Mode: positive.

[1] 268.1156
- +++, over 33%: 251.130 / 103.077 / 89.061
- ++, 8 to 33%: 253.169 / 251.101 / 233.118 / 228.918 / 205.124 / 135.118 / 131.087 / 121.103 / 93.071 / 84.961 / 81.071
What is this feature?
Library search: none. No formula scored well. Low-mass fragments fit 81.071 C6H9+. Retention time: 107 s.

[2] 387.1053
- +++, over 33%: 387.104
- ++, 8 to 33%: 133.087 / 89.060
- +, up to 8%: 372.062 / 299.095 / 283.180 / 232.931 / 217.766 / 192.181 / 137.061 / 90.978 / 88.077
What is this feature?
Best ion formula, uncertain: C18H20NaO8+. Retention time: 129 s.

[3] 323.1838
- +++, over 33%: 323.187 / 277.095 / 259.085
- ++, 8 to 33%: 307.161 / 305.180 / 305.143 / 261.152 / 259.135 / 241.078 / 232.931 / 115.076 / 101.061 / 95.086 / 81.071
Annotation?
Best ion formula, uncertain: C18H27O5+. A better scan would help confirm this. Retention time: 191 s.

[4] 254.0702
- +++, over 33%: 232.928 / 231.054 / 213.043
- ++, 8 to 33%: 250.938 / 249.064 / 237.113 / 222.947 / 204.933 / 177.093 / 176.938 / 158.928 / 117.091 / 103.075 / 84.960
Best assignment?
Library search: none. No formula scored well. Retention time: 139 s.

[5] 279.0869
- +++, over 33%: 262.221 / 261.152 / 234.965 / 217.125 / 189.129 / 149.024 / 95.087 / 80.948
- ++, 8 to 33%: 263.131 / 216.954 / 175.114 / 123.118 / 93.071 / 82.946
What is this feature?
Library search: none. No formula scored well. Low-mass fragments fit 93.071 C7H9+. Retention time: 185 s.

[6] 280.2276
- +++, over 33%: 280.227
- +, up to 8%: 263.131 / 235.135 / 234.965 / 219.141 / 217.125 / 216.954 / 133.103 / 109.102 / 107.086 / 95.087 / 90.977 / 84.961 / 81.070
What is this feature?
Best ion formula, uncertain: C17H30NO2+. Retention time: 182 s.

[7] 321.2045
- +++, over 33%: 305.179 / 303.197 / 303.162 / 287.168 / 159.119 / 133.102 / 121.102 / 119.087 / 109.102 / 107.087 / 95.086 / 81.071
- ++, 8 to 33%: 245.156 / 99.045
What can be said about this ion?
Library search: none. No formula scored well. Low-mass fragments fit 109.102 C8H13+, 99.045 C5H7O2+, 95.086 C7H11+, 81.071 C6H9+. Retention time: 228 s.

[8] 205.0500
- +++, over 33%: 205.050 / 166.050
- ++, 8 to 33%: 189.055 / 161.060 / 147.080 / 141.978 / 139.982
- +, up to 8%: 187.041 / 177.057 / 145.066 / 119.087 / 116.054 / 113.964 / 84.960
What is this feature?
Best ion formula, uncertain: C11H9O4+. Retention time: 159 s.

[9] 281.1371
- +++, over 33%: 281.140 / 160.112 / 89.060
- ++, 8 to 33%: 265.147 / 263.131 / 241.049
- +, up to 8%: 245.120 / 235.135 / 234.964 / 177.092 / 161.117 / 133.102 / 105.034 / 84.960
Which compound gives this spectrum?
Best ion formula, uncertain: C15H21O5+. A better scan would help confirm this. Retention time: 135 s.

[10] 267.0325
- +++, over 33%: 267.032 [precursor]
- ++, 8 to 33%: 253.016 [C11H9O5S+ (loss of CH2)] / 252.009 [C11H8O5S+•] / 249.022 [C12H9O4S+ (loss of H2O)] / 239.037 [C11H11O4S+ (loss of CO)] / 221.027 [C11H9O3S+ (loss of CH2O2)] / 189.000 / 87.044 [C4H7O2+]
- +, up to 8%: 249.148 / 235.006 [C11H7O4S+ (loss of CH4O)] / 231.014 / 224.014 [C10H8O4S+•] / 195.014 / 179.019
Identity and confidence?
Best ion formula, uncertain: C12H11O5S+. Retention time: 197 s.

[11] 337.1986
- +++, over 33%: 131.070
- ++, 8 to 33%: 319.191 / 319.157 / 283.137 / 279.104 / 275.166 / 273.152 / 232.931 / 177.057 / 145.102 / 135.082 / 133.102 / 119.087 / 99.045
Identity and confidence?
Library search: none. No formula scored well. Low-mass fragments fit 131.070 C6H11O3+, 99.045 C5H7O2+. Retention time: 174 s.

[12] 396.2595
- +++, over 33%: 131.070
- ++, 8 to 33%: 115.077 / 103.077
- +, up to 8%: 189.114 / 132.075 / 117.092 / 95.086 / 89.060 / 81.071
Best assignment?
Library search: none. Ranked ion formulas (unconfirmed): C18H38NO8+ 0.40. Low-mass fragments fit 95.086 C7H11+, 89.060 C4H9O2+. Retention time: 202 s.

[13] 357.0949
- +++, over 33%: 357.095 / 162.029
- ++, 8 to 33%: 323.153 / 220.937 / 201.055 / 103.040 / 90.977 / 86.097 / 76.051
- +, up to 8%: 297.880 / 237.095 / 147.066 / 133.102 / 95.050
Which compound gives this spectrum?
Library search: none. Ranked ion formulas (unconfirmed): C15H21N2O4S2+ 0.12. Low-mass fragments fit 133.102 C10H13+, 103.040 C4H7O3+, 95.050 C6H7O+, 86.097 C5H12N+. Retention time: 150 s.

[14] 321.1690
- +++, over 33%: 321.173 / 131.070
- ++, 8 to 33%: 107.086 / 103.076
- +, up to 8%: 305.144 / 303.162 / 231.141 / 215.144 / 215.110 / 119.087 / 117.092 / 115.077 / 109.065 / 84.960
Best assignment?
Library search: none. No formula scored well. Low-mass fragments fit 131.070 C6H11O3+, 117.092 C6H13O2+, 109.065 C7H9O+, 107.086 C8H11+. Retention time: 172 s.

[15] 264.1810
- +++, over 33%: 130.086 [C6H12NO2+]
- ++, 8 to 33%: 131.090
- +, up to 8%: 247.135
Annotation?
Best ion formula, uncertain: C12H26NO5+. Retention time: 136 s.

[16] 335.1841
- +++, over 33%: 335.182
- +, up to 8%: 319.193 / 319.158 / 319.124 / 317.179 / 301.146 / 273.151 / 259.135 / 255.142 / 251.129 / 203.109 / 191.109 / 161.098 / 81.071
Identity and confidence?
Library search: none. No formula scored well. Low-mass fragments fit 81.071 C6H9+. Retention time: 175 s.

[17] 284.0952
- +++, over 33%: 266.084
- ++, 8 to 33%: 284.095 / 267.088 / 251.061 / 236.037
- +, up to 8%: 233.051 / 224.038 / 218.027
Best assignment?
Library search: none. Ranked ion formulas (unconfirmed): C13H18NO4S+ 0.89. Top candidate: [M+H]+ of C13H17NO4S. Under C13H18NO4S+: peaks explained: 266.084 C13H16NO3S+, 236.037 C11H10NO3S+, 224.038 C10H10NO3S+, 218.027 C11H8NO2S+. Losses from the precursor: H2O to 266.084. Retention time: 182 s.

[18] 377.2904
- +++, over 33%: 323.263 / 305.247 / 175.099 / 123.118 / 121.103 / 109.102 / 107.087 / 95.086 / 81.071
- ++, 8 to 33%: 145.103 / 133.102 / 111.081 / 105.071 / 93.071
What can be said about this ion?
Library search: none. No formula scored well. Low-mass fragments fit 95.086 C7H11+, 93.071 C7H9+, 81.071 C6H9+. Retention time: 232 s.

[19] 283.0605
- +++, over 33%: 265.049 [C16H9O4+ (loss of H2O)]
- ++, 8 to 33%: 283.064 / 266.053
- +, up to 8%: 265.023
What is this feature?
Likely formula C16H10O5 ([M+H]+, ion C16H11O5+). Retention time: 220 s.

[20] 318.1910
- +++, over 33%: 300.185 / 254.175 [C14H24NO3+ (loss of CH2O2 + H2O)] / 236.164 [C14H22NO2+ (loss of CH6O4)] / 195.032 / 115.040 / 106.050 / 99.045 [C5H7O2+] / 95.086 [C7H11+]
- ++, 8 to 33%: 301.182 / 301.147 / 182.059 / 133.102 [C10H13+] / 121.102 [C9H13+] / 81.071 [C6H9+]
Which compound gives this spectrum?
Best ion formula, uncertain: C15H28NO6+. Retention time: 193 s.

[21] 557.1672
- +++, over 33%: 151.039 [C8H7O3+]
- ++, 8 to 33%: 327.092 [C11H19O11+] / 140.069 / 133.088 / 89.060 [C4H9O2+]
- +, up to 8%: 83.981
Annotation?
Likely formula C28H30O13 ([M+H-H2O]+, ion C28H29O12+). A better scan would help confirm this. Retention time: 184 s.

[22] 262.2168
- +++, over 33%: 262.216 [precursor]
- ++, 8 to 33%: 124.076 [C7H10NO+]
- +, up to 8%: 245.156 / 217.125 / 159.119 / 145.103 / 125.081 / 119.087 / 90.977 / 81.071 [C6H9+]
Annotation?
Best ion formula, uncertain: C17H28NO+. Retention time: 209 s.

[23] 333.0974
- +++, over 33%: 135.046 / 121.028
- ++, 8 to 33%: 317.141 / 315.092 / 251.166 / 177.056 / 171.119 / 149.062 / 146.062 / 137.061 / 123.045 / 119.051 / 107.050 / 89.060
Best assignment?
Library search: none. No formula scored well. Low-mass fragments fit 89.060 C4H9O2+. Possible markers: 89.060 (polyethylene glycol unit). Retention time: 158 s.

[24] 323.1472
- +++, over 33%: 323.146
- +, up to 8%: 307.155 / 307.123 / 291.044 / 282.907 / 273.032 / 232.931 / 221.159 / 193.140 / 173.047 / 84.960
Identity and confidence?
Best ion formula, uncertain: C15H24NaO6+. A better scan would help confirm this. Retention time: 114 s.

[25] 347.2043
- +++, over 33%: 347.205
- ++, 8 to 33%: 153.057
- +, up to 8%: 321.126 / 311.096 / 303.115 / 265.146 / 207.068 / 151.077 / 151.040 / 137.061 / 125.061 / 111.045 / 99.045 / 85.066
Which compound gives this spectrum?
Ion formula C15H32NaO7+; adduct and structure open. This ion alone may not settle the call. Retention time: 147 s.

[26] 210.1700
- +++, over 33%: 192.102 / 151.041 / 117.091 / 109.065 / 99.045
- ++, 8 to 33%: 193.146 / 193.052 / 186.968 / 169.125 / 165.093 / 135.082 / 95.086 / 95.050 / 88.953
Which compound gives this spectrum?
Best ion formula, uncertain: C9H24NO4+. This ion alone may not settle the call. Much of the strong signal is not assigned to this ion. Retention time: 107 s.

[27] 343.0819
- +++, over 33%: 343.082 [precursor] / 299.091 [C17H15O5+ (loss of CO2)] / 243.101 [C15H15O3+ (loss of C3O4)] / 239.071 [C15H11O3+]
- ++, 8 to 33%: 327.200 / 325.077 / 300.100 / 267.068 / 256.076 / 211.076 [C14H11O2+] / 183.083 / 121.066 / 95.086 / 81.071 [C6H9+]
What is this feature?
Best ion formula, uncertain: C18H15O7+. Retention time: 229 s.

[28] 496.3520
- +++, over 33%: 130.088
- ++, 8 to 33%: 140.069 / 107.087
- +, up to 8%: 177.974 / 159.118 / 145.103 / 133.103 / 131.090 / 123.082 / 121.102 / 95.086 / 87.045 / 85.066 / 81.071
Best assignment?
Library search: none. No formula scored well. Low-mass fragments fit 121.102 C9H13+, 95.086 C7H11+, 87.045 C4H7O2+, 81.071 C6H9+. Retention time: 225 s.

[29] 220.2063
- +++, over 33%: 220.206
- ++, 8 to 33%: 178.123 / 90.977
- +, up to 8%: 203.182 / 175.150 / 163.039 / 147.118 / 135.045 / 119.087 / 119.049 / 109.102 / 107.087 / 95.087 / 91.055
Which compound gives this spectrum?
Best ion formula, uncertain: C15H26N+. Retention time: 228 s.

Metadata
Species: Zea mays with Bacillus subtilis
MS platform: Q-Exactive
Preparation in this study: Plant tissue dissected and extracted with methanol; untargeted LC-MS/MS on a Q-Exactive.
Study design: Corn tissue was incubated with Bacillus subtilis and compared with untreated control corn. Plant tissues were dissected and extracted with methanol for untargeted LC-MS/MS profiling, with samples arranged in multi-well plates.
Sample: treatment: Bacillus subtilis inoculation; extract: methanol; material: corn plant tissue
Data set: Corn-Bacillus Interaction V
Repository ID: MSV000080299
